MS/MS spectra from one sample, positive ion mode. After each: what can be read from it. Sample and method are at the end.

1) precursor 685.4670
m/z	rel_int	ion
133.0857	4	C6H13O3+
177.1137	5	C8H17O4+
227.1996	100	C14H27O2+
228.2031	10
685.4749	18	precursor
-> [M+H]+ of C34H68O13; probably CCCCCCCCCCCC(=O)OCCOCCOCCOCCOCCOCCOCCOCCOCCOCCOCCO or a near isomer. Likely class: Fatty Acyls. Estimated probability 0.73. tR 6.3 min.
Possible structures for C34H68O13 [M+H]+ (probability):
- CCCCCCCCCCCC(=O)OCCOCCOCCOCCOCCOCCOCCOCCOCCOCCOCCO, p=0.73
- none of these, p=0.27

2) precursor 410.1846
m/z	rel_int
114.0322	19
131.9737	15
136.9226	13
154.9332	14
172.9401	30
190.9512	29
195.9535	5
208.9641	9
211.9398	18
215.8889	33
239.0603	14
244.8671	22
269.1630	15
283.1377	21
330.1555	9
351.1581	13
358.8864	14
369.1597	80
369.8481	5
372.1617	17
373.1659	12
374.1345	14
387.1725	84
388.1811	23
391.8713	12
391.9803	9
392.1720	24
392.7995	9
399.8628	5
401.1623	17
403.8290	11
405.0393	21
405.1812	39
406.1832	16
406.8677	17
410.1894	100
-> Neutral losses: H2O to 392.1720, C2H8NO4P to 269.1630. No confident formula. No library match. tR 6.2 min.

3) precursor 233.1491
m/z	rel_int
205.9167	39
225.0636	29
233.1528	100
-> Ion formula probably C13H22NaO2+. Another ion of the same compound would help confirm this. tR 4.2 min.

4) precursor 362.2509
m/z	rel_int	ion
95.0847	10	C7H11+
107.0840	7	C8H11+
109.1011	9	C8H13+
121.0985	6
123.1142	5
167.1401	4
179.1397	5
203.1387	10
215.1814	9	C16H23+
226.1559	5
233.1880	10	C16H25O+
251.1971	15
269.2129	6	C16H29O3+
280.2267	5	C17H30NO2+
308.2229	41	C18H30NO3+
309.2196	5
326.2305	100	C18H32NO4+
327.2365	14
344.2402	20	C18H34NO5+
362.2513	11	precursor
-> C18H36NO6+; most likely C18H35NO6 as [M+H]+. No structure assigned. This scan alone may not settle the call. Estimated probability 0.74. tR 3.3 min.
Possible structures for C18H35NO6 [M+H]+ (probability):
- O=C(O)CNC(=O)CCCCCCCC(O)C(O)CCCCCCO (in silico), p=0.12
- none of these, p=0.88

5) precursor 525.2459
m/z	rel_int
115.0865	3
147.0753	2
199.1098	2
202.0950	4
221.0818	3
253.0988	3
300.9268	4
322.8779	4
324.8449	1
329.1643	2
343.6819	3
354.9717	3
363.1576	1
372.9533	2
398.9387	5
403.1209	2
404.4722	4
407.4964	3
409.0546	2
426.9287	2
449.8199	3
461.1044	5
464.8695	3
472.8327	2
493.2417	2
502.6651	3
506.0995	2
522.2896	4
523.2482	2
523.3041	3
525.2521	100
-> Small ions: 147.0753 C5H11N2O3+, 115.0865 C5H11N2O+. No confident formula. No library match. tR 2.4 min.

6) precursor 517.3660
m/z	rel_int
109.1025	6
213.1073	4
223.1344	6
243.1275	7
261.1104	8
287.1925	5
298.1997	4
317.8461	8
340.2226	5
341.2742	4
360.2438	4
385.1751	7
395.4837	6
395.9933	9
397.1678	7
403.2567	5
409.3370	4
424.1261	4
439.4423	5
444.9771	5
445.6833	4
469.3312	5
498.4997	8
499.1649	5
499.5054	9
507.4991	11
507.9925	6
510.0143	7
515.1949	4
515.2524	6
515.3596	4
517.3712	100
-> Ion formula probably C26H54NaO8+. Another ion of the same compound would help confirm this. tR 6.7 min.

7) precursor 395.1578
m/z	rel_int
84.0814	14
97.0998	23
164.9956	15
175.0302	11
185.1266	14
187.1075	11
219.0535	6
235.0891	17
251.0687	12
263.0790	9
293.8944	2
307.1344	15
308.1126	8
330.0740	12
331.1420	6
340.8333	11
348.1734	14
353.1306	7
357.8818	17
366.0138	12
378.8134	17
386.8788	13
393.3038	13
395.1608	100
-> Neutral losses: CH2O2 + H2O to 331.1420. Small ions: 97.0998 C7H13+, 84.0814 C5H10N+. Commonly read as 84.0814 (lysine or pipecolate immonium), though other structures fit. No confident formula. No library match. tR 2.2 min.

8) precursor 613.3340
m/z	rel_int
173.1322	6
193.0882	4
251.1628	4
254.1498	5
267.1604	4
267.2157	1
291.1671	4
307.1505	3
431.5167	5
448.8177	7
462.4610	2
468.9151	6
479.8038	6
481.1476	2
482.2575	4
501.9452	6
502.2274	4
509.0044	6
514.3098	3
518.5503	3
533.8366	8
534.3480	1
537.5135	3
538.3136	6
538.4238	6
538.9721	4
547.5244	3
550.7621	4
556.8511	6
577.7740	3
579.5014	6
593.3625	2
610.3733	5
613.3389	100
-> Ion formula probably C26H54NaO14+. Another ion of the same compound would help confirm this. tR 3.0 min.

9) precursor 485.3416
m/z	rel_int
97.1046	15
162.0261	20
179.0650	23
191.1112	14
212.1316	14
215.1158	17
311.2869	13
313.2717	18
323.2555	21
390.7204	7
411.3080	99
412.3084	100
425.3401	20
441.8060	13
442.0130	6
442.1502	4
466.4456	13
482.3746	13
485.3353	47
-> Formula candidates: C26H49N2O4S+ (65% of fragment height). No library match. tR 7.7 min.

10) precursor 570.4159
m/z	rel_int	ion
227.1997	100	C14H27O2+
228.2034	16
553.3954	20	C28H57O10+
570.4208	44	precursor
-> [M+NH4]+ of C28H56O10; a weak lead is CCCCCCCCCCCC(=O)OCCOCCOCCOCCOCCOCCOCCOCCO or something close to it. This scan alone may not settle the call. Estimated probability 0.53. tR 6.3 min.
Possible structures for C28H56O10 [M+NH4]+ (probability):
- CCCCCCCCCCCC(=O)OCCOCCOCCOCCOCCOCCOCCOCCO, p=0.53
- none of these, p=0.47

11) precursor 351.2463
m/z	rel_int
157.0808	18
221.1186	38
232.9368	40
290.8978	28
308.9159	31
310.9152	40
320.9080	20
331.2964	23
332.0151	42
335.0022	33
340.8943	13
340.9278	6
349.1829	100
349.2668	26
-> Ion formula C19H36NaO4+; adduct and structure open. Another ion of the same compound would help confirm this. Some main peaks are unassigned, so the spectrum may be mixed. tR 6.8 min.

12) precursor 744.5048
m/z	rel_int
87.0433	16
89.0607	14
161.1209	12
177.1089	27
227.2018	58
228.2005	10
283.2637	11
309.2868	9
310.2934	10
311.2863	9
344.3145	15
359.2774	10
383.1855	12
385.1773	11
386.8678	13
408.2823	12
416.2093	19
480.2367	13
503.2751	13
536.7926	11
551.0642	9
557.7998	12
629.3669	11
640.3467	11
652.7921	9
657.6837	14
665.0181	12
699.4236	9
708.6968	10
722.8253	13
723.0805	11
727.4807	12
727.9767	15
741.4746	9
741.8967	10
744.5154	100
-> Neutral losses: NH3 to 727.4807. Small ions: 89.0607 C4H9O2+, 87.0433 C4H7O2+. Commonly read as 89.0607 (polyethylene glycol unit), though other structures fit. No confident formula. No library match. tR 6.7 min.

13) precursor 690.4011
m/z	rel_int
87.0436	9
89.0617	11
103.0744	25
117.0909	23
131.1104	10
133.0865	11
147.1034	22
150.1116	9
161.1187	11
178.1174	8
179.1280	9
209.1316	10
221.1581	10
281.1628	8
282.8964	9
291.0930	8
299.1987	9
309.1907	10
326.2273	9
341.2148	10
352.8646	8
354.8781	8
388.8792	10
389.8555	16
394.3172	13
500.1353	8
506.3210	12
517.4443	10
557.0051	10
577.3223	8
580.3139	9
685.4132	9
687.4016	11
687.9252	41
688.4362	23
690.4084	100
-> Small ions: 150.1116 C6H16NO3+, 89.0617 C4H9O2+, 87.0436 C4H7O2+. Commonly read as 89.0617 (polyethylene glycol unit), though other structures fit. No confident formula. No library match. tR 4.6 min.

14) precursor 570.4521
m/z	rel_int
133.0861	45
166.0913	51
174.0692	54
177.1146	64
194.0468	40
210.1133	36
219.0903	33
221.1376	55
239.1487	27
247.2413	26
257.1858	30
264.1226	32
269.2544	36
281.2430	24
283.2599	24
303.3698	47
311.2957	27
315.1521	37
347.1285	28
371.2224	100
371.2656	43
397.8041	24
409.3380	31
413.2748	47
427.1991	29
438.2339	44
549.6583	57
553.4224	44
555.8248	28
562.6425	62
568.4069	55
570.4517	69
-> Ion formula probably C29H64NO9+. This scan alone may not settle the call. tR 6.9 min.

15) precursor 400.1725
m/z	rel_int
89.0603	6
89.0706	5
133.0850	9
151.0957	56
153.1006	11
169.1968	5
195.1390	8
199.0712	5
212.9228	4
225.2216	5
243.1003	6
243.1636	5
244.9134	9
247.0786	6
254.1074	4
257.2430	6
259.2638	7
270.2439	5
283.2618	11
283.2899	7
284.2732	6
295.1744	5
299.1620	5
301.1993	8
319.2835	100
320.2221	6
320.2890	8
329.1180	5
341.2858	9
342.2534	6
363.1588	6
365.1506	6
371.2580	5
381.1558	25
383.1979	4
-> Small ions: 169.1968 C12H25+, 89.0706 C3H9N2O+, 89.0603 C4H9O2+. No confident formula. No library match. tR 6.1 min.

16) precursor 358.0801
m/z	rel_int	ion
138.9941	100	C7H4ClO+ (*C(=O)c1ccc(Cl)cc1)
139.9973	7
140.9910	30
174.0909	30	C11H12NO+
312.0734	4
358.0839	40	precursor
-> Likely Indomethacin, COc1ccc2c(c1)c(CC(=O)O)c(C)n2C(=O)c1ccc(Cl)cc1 (C19H16ClNO4, [M+H]+). Likely class: Indoles and derivatives. Estimated probability 0.86. tR 5.2 min.
Possible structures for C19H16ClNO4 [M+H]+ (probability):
- Indomethacin, COc1ccc2c(c1)c(CC(=O)O)c(C)n2C(=O)c1ccc(Cl)cc1, p=0.86
- none of these, p=0.14

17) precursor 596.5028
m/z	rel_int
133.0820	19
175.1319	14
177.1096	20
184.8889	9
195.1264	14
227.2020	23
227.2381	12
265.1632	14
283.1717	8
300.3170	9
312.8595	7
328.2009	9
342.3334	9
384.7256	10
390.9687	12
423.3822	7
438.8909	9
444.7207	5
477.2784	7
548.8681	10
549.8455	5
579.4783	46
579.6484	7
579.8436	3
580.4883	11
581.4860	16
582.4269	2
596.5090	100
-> Ion formula probably C32H70NO8+. This scan alone may not settle the call. tR 8.5 min.

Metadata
Organism or sample type: Homo sapiens
Instrument: maXis
Preparation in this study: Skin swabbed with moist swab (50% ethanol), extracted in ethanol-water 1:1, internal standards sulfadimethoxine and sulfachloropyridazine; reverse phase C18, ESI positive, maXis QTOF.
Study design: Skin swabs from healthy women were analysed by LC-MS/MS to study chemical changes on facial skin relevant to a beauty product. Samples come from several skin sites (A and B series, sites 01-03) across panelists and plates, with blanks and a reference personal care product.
Method: C18 reverse phase, ESI positive, maXis
Material: facial skin swab
Clinical group: healthy
Extract: ethanol-water 1:1
Study: Shiseido skin samples
Repository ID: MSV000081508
